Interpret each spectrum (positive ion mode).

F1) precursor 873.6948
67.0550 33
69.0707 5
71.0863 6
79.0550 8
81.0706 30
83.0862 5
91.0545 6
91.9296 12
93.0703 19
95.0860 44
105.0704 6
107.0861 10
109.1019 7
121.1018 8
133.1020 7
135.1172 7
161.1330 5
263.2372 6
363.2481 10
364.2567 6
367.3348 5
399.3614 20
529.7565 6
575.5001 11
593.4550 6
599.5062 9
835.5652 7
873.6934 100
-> Tentative composition C55H94NaO6+. Retention time: 15.6 min.
Peak formulas, by exact mass: 873.6934 = precursor | 363.2481 = C20H36NaO4+ | 161.1330 = C12H17+ | 135.1172 = C10H15+ | 133.1020 = C10H13+ | 121.1018 = C9H13+ | 109.1019 = C8H13+ | 107.0861 = C8H11+ | 105.0704 = C8H9+ | 95.0860 = C7H11+ | 93.0703 = C7H9+ | 91.0545 = C7H7+ | 83.0862 = C6H11+ | 81.0706 = C6H9+ | 79.0550 = C6H7+ | 71.0863 = C5H11+ | 69.0707 = C5H9+ | 67.0550 = C5H7+

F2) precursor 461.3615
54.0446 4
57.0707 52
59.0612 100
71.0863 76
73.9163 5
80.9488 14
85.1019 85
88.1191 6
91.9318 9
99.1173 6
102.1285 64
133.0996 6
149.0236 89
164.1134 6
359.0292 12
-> C29H49O4+; most likely C29H48O4 as [M+H]+. No structure assigned. A better scan would help confirm this. Retention time: 15.6 min.
Peak formulas, by exact mass: 149.0236 = C8H5O3+ | 99.1173 = C7H15+ | 85.1019 = C6H13+ | 71.0863 = C5H11+ | 57.0707 = C4H9+

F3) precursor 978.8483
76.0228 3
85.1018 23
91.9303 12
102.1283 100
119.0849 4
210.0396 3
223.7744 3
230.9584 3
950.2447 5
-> Tentative composition C63H112NO6+. Retention time: 15.7 min.
Peak formulas, by exact mass: 102.1283 = C6H16N+ | 85.1018 = C6H13+

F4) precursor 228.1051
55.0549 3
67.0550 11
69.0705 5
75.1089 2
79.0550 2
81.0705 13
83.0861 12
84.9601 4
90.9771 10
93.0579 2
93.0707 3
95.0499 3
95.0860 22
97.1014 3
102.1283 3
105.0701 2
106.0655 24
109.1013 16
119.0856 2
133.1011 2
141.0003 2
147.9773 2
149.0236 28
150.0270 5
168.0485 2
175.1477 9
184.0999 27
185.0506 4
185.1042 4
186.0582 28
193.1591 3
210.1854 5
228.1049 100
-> Tentative composition C11H18NO2S+. The call may need more than this one scan. Retention time: 15.7 min.
Peak formulas, by exact mass: 228.1049 = precursor | 186.0582 = C8H12NO2S+ (loss of C3H6) | 168.0485 = C8H10NOS+ (loss of C3H8O) | 141.0003 = C6H5O2S+ (loss of C5H13N) | 133.1011 = C10H13+ (loss of CH5NO2S) | 119.0856 = C9H11+ | 109.1013 = C8H13+ | 106.0655 = C7H8N+ | 105.0701 = C8H9+ | 97.1014 = C7H13+ | 95.0860 = C7H11+ | 95.0499 = C6H7O+ | 93.0707 = C7H9+ | 83.0861 = C6H11+ | 81.0705 = C6H9+ | 79.0550 = C6H7+ | 69.0705 = C5H9+ | 67.0550 = C5H7+ | 55.0549 = C4H7+

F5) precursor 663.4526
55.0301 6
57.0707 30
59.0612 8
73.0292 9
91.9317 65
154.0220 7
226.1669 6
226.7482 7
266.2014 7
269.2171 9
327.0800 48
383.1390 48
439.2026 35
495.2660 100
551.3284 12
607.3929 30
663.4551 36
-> Likely Tris(2,4-di-tert-butylphenyl)phosphate, CC(C)(C)c1ccc(OP(=O)(Oc2ccc(C(C)(C)C)cc2C(C)(C)C)Oc2ccc(C(C)(C)C)cc2C(C)(C)C)c(C(C)(C)C)c1 or a close isomer (C42H63O4P, [M+H]+). Likely class: Organic phosphoric acids and derivatives. Retention time: 15.7 min.
Peak formulas, by exact mass: 663.4551 = precursor | 607.3929 = C38H56O4P+ (loss of C4H8) | 551.3284 = C34H48O4P+ | 495.2660 = C30H40O4P+ | 439.2026 = C26H32O4P+ | 383.1390 = C22H24O4P+ | 57.0707 = C4H9+
Chance of each structure for C42H63O4P [M+H]+: 0.41 Tris(2,4-di-tert-butylphenyl)phosphate, CC(C)(C)c1ccc(OP(=O)(Oc2ccc(C(C)(C)C)cc2C(C)(C)C)Oc2ccc(C(C)(C)C)cc2C(C)(C)C)c(C(C)(C)C)c1 | 0.05 tris(3,5-ditert-butylphenyl) phosphate, CC(C)(C)c1cc(OP(=O)(Oc2cc(C(C)(C)C)cc(C(C)(C)C)c2)Oc2cc(C(C)(C)C)cc(C(C)(C)C)c2)cc(C(C)(C)C)c1 | 0.05 tris[2-(2,4,4-trimethylpentan-2-yl)phenyl] phosphate, CC(C)(C)CC(C)(C)c1ccccc1OP(=O)(Oc1ccccc1C(C)(C)CC(C)(C)C)Oc1ccccc1C(C)(C)CC(C)(C)C | 0.49 not listed

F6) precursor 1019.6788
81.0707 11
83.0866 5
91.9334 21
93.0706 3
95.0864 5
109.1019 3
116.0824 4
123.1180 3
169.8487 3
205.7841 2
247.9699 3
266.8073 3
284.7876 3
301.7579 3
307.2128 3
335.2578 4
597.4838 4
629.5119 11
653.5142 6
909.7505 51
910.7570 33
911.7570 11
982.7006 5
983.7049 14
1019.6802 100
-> Losses from the precursor: HCl to 983.7049. Low-mass fragments fit 123.1180 C9H15+, 109.1019 C8H13+, 95.0864 C7H11+, 93.0706 C7H9+, 83.0866 C6H11+, 81.0707 C6H9+. Retention time: 15.8 min.

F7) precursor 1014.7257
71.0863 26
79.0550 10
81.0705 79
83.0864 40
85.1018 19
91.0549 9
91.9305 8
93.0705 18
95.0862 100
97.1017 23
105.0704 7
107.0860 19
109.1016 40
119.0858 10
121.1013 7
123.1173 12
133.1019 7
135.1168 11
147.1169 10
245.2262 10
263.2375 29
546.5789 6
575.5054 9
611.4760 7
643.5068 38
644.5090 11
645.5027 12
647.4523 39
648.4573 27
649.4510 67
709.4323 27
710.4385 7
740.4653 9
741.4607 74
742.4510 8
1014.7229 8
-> Low-mass fragments fit 133.1019 C10H13+, 123.1173 C9H15+, 121.1013 C9H13+, 119.0858 C9H11+, 109.1016 C8H13+, 107.0860 C8H11+, 105.0704 C8H9+, 97.1017 C7H13+, 95.0862 C7H11+, 93.0705 C7H9+, 91.0549 C7H7+, 85.1018 C6H13+, 83.0864 C6H11+, 81.0705 C6H9+, 79.0550 C6H7+, 71.0863 C5H11+. Retention time: 15.8 min.

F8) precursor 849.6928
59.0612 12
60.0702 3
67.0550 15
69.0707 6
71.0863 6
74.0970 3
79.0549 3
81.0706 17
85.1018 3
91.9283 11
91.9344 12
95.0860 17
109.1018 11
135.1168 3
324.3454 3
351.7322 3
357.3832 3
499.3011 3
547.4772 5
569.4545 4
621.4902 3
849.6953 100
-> Tentative composition C53H94NaO6+. Retention time: 15.8 min.
Peak formulas, by exact mass: 849.6953 = precursor | 621.4902 = C39H66NaO4+ | 547.4772 = C35H63O4+ | 499.3011 = C28H44NaO6+ | 135.1168 = C10H15+ | 109.1018 = C8H13+ | 95.0860 = C7H11+ | 85.1018 = C6H13+ | 81.0706 = C6H9+ | 79.0549 = C6H7+ | 71.0863 = C5H11+ | 69.0707 = C5H9+ | 67.0550 = C5H7+

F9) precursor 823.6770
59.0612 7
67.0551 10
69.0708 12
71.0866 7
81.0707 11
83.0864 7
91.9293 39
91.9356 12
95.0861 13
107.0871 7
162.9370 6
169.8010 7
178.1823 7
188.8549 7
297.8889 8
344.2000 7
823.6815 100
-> Tentative composition C51H92NaO6+. A better scan would help confirm this. Retention time: 15.8 min.

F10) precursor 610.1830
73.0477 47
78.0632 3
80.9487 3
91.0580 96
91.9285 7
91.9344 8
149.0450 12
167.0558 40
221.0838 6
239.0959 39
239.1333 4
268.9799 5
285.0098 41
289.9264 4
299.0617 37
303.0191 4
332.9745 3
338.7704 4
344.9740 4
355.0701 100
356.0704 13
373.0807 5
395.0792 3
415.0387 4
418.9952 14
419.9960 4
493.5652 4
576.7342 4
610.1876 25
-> Likely siloxane background ion. Retention time: 15.9 min.

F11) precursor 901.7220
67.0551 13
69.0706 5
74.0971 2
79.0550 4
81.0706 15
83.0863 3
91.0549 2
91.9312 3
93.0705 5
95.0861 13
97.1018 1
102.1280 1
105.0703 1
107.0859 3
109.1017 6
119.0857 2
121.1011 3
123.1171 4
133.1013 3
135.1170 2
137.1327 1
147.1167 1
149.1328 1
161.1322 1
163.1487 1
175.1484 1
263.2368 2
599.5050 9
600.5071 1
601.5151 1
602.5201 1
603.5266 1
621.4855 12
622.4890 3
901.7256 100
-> Tentative composition C57H98NaO6+. Retention time: 15.9 min.
Peak formulas, by exact mass: 901.7256 = precursor | 163.1487 = C12H19+ | 161.1322 = C12H17+ | 149.1328 = C11H17+ | 147.1167 = C11H15+ | 137.1327 = C10H17+ | 135.1170 = C10H15+ | 133.1013 = C10H13+ | 123.1171 = C9H15+ | 121.1011 = C9H13+ | 119.0857 = C9H11+ | 109.1017 = C8H13+ | 107.0859 = C8H11+ | 105.0703 = C8H9+ | 97.1018 = C7H13+ | 95.0861 = C7H11+ | 93.0705 = C7H9+ | 91.0549 = C7H7+ | 83.0863 = C6H11+ | 81.0706 = C6H9+ | 79.0550 = C6H7+ | 69.0706 = C5H9+ | 67.0551 = C5H7+

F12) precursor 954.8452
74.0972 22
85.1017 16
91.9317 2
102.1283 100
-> Tentative composition C61H112NO6+. Retention time: 15.9 min.
Peak formulas, by exact mass: 85.1017 = C6H13+

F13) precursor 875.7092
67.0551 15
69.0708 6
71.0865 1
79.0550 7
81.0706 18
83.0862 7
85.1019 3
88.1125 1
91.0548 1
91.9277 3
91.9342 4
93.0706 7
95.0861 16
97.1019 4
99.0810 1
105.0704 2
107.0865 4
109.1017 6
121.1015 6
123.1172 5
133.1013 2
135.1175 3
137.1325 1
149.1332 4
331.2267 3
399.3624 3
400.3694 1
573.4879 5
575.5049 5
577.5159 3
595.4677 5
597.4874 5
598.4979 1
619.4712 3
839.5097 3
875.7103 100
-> Tentative composition C55H96NaO6+. Retention time: 15.9 min.
Peak formulas, by exact mass: 875.7103 = precursor | 619.4712 = C39H64NaO4+ | 149.1332 = C11H17+ | 137.1325 = C10H17+ | 135.1175 = C10H15+ | 133.1013 = C10H13+ | 123.1172 = C9H15+ | 121.1015 = C9H13+ | 109.1017 = C8H13+ | 107.0865 = C8H11+ | 105.0704 = C8H9+ | 99.0810 = C6H11O+ | 97.1019 = C7H13+ | 95.0861 = C7H11+ | 93.0706 = C7H9+ | 91.0548 = C7H7+ | 85.1019 = C6H13+ | 83.0862 = C6H11+ | 81.0706 = C6H9+ | 79.0550 = C6H7+ | 71.0865 = C5H11+ | 69.0708 = C5H9+ | 67.0551 = C5H7+

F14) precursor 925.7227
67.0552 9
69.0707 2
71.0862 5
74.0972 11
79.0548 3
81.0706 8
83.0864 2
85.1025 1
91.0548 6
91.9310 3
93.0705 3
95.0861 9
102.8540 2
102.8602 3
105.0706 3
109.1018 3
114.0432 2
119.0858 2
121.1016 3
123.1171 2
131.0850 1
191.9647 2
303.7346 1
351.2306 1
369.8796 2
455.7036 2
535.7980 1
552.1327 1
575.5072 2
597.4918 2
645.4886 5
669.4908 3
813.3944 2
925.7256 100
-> The ion is C59H98NaO6+. Likely class: Glycerolipids. A better scan would help confirm this. Retention time: 15.9 min.
Peak formulas, by exact mass: 925.7256 = precursor | 669.4908 = C43H66NaO4+ | 131.0850 = C10H11+ | 123.1171 = C9H15+ | 121.1016 = C9H13+ | 119.0858 = C9H11+ | 109.1018 = C8H13+ | 105.0706 = C8H9+ | 95.0861 = C7H11+ | 93.0705 = C7H9+ | 91.0548 = C7H7+ | 85.1025 = C6H13+ | 83.0864 = C6H11+ | 81.0706 = C6H9+ | 79.0548 = C6H7+ | 71.0862 = C5H11+ | 69.0707 = C5H9+ | 67.0552 = C5H7+

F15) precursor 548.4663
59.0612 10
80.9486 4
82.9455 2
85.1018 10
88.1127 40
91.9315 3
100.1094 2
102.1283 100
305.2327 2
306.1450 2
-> Low-mass fragments fit 102.1283 C6H16N+, 88.1127 C5H14N+, 85.1018 C6H13+. Tentative formulas, best first: C34H62NO4+ (66% of fragment height). Retention time: 15.9 min.

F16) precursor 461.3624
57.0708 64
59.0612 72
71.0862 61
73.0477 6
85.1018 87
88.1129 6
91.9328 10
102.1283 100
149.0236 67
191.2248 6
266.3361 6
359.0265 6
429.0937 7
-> C29H49O4+; most likely C29H48O4 as [M+H]+. No structure assigned. Retention time: 16.0 min.
Peak formulas, by exact mass: 149.0236 = C8H5O3+ | 85.1018 = C6H13+ | 71.0862 = C5H11+ | 57.0708 = C4H9+

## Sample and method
Source: Homo sapiens
Acquired on: Q-Exactive
Preparation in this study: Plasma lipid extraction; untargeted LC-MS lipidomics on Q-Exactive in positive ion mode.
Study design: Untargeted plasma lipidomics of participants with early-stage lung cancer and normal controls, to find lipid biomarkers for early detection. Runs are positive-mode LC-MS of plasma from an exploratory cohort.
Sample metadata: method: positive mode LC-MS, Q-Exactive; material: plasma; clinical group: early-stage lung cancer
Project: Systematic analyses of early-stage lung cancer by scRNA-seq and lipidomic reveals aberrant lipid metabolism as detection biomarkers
